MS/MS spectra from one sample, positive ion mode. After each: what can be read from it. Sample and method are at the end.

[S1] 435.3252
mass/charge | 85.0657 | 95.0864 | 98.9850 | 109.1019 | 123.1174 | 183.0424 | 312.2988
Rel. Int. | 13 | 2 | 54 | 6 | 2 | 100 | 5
label | C5H9O+ | - | - | C8H13+ | - | C10H8NaO2+ | -
-> Ion formula probably C28H44NaO2+. Another ion of the same compound would help confirm this. Retention 8.4 min.

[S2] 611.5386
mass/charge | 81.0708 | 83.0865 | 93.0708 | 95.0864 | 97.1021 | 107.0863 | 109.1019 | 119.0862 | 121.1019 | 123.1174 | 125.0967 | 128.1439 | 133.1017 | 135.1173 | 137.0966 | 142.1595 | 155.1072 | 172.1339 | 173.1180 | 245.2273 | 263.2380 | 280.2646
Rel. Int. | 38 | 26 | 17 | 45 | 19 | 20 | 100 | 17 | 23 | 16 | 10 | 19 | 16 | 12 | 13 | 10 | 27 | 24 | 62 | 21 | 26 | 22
label | C6H9+ | C6H11+ | C7H9+ | C7H11+ | C7H13+ | C8H11+ | C8H13+ | C9H11+ | C9H13+ | C9H15+ | C8H13O+ | C8H18N+ | C10H13+ | C10H15+ | C9H13O+ | C9H20N+ | C9H15O2+ | C9H18NO2+ | C9H17O3+ | C18H29+ | C18H31O+ | C18H34NO+
-> Ion formula probably C36H71N2O5+. Another ion of the same compound would help confirm this. Retention 8.5 min.

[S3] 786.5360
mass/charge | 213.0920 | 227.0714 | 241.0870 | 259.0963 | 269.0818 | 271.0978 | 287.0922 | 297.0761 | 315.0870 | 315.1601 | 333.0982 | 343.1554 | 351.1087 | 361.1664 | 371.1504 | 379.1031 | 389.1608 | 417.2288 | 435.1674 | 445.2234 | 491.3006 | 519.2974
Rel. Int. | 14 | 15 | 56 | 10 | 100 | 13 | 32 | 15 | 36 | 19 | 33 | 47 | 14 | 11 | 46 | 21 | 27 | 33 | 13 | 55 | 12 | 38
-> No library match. No formula scored well. Retention 8.6 min.

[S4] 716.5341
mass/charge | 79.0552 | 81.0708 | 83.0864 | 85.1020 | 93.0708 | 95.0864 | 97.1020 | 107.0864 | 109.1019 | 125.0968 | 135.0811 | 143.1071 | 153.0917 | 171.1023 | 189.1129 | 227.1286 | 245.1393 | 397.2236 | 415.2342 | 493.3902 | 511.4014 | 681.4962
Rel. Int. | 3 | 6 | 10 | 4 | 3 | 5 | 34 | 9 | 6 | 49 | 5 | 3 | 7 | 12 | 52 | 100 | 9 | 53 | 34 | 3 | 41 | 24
label | - | C6H9+ | C6H11+ | - | - | C7H11+ | C7H13+ | C8H11+ | C8H13+ | C8H13O+ | C9H11O+ | - | C9H13O2+ | C9H15O3+ | C9H17O4+ | C12H19O4+ | C12H21O5+ | - | C21H35O8+ | - | C30H55O6+ | C39H69O9+ (loss of H2O + NH3)
-> Ion formula probably C39H74NO10+. Retention 8.6 min.

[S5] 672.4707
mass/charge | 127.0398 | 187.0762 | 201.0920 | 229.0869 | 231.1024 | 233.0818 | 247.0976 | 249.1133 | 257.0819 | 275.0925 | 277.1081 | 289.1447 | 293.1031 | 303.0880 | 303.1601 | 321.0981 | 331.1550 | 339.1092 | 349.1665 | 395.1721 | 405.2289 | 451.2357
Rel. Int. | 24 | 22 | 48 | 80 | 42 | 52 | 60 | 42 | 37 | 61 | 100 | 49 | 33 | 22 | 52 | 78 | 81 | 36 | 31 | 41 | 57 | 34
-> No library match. No formula scored well. Fragments with one fitting formula: 127.0398 C6H7O3+. Retention 8.4 min.

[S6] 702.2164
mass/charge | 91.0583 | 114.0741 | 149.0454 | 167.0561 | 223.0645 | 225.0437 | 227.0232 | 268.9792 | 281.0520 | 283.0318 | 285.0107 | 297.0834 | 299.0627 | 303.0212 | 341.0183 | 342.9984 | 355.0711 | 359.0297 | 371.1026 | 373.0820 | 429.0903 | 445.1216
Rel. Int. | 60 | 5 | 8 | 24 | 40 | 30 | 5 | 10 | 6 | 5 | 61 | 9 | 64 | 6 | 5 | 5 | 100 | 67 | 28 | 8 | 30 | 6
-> Likely siloxane background ion. Retention 8.5 min.

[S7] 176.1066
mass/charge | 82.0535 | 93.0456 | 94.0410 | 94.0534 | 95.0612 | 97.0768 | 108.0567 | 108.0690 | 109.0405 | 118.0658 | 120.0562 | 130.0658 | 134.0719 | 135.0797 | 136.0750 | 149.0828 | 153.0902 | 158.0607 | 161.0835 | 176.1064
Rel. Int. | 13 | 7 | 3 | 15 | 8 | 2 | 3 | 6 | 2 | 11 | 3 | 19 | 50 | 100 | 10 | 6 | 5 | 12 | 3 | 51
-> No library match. No formula scored well. Precursor loses C2H6O to 130.0658. Fragments with one fitting formula: 149.0828 C7H9N4+, 134.0719 C7H8N3+, 130.0658 C9H8N+, 118.0658 C8H8N+. Retention 8.8 min.

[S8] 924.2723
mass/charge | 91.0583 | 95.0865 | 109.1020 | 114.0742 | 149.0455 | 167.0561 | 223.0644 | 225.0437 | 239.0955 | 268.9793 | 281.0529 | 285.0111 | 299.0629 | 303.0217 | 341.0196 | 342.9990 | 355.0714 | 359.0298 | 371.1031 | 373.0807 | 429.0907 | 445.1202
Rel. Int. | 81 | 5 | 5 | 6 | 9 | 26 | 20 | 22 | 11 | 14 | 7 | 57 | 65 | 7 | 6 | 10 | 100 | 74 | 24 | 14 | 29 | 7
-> Likely siloxane background ion. Retention 8.7 min.

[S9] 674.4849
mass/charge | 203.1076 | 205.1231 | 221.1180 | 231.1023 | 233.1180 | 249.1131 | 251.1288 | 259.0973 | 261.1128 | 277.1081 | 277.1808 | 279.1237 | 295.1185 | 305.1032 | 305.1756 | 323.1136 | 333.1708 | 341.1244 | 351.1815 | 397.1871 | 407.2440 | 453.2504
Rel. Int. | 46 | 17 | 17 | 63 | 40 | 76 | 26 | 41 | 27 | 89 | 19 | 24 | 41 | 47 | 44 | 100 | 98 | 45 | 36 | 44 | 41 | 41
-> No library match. No formula scored well. Retention 8.4 min.

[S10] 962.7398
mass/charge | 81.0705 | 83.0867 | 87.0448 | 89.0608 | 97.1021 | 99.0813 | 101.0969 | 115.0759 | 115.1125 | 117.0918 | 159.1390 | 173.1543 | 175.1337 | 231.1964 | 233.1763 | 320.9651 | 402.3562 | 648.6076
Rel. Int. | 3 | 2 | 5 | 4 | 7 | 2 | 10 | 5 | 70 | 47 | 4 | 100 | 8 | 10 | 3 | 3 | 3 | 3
label | - | - | C4H7O2+ | C4H9O2+ | C7H13+ | - | C6H13O+ | C6H11O2+ | C7H15O+ | C6H13O2+ | - | C10H21O2+ | C9H19O3+ | C13H27O3+ | - | - | - | -
-> Ion formula probably C49H104NO16+. Retention 8.4 min.
Chance of each structure for C49H100O16 [M+NH4]+: CCCCOCC(C)OCC(C)OCC(C)OCC(C)OCC(C)OCC(C)OCC(C)OCC(C)OCC(C)OCC(C)OCC(C)OCC(C)OCC(C)OCC(C)OCC(C)O (in silico) (0.13); not listed (0.87)

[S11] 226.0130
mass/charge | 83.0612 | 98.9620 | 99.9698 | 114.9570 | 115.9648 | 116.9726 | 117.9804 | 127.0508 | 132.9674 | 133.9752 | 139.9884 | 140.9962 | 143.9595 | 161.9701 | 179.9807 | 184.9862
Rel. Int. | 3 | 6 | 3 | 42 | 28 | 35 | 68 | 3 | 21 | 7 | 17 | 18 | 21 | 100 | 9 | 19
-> Likely inorganic or metal-containing ion. Retention 8.8 min.

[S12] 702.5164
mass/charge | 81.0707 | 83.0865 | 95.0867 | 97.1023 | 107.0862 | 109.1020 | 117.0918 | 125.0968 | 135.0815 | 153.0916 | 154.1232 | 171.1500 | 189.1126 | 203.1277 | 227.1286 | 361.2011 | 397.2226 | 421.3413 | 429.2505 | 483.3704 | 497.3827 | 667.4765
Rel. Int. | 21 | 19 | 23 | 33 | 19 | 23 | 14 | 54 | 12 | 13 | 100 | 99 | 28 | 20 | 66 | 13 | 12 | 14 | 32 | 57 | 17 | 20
label | C6H9+ | C6H11+ | C7H11+ | C7H13+ | C8H11+ | C8H13+ | C6H13O2+ | C8H13O+ | C9H11O+ | C9H13O2+ | C9H16NO+ | - | C9H17O4+ | - | C12H19O4+ | - | - | - | C22H37O8+ | C28H51O6+ | - | -
-> Composition C38H72NO10+; not identified further. A better scan would help confirm this. Retention 8.7 min.

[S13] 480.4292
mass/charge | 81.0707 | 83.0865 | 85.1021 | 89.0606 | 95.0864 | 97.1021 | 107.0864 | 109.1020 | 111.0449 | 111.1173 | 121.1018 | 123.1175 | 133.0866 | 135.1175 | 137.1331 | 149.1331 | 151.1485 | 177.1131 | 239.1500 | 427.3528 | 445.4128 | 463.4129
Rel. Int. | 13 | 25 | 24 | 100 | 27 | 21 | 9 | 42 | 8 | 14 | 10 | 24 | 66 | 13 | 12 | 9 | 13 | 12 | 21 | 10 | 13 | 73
label | C6H9+ | C6H11+ | C6H13+ | - | C7H11+ | C7H13+ | C8H11+ | C8H13+ | C6H7O2+ | C8H15+ | C9H13+ | C9H15+ | - | C10H15+ | C10H17+ | C11H17+ | C11H19+ | - | C10H23O6+ | - | - | -
-> Ion formula probably C26H58NO6+. A better scan would help confirm this. Retention 8.4 min.
Chance of each structure for C26H54O6 [M+NH4]+: 2-[2-[2-[2-(2-hexadecoxyethoxy)ethoxy]ethoxy]ethoxy]ethanol, CCCCCCCCCCCCCCCCOCCOCCOCCOCCOCCO (0.42); not listed (0.58)

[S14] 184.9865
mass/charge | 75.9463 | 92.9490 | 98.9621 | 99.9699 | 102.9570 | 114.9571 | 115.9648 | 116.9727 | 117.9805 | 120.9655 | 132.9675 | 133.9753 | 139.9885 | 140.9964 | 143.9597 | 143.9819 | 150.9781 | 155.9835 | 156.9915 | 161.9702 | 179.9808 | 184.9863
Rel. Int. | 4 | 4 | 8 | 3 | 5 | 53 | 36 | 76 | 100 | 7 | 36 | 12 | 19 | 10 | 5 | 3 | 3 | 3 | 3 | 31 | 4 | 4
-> Likely inorganic or metal-containing ion. Retention 8.5 min.

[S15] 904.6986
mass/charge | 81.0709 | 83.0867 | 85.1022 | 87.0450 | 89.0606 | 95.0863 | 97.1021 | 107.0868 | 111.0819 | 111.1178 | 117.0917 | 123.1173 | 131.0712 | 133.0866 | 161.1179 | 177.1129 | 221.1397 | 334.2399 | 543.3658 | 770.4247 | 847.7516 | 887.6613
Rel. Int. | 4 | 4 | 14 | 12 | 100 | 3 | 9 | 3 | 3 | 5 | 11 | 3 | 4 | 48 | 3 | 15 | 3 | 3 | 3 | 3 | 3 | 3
label | - | C6H11+ | C6H13+ | C4H7O2+ | C4H9O2+ | - | C7H13+ | - | - | C8H15+ | C6H13O2+ | - | - | C6H13O3+ | - | C8H17O4+ | - | - | - | - | - | -
-> C46H98NO15+; most likely C46H94O15 as [M+NH4]+. No structure assigned. Class: Organooxygen compounds. Retention 8.8 min.
Chance of each structure for C46H94O15 [M+NH4]+: CCCCCCCCCCCCCCCCCCOCCOCCOCCOCCOCCOCCOCCOCCOCCOCCOCCOCCOCCOCCO (0.48); not listed (0.52)

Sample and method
Organisms in the study include: Epicoccum, Bacillus
Instrument: Q Exactive
Preparation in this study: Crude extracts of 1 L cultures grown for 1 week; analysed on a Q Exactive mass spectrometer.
This injection: material: crude extract of culture; time: 1 week
Study: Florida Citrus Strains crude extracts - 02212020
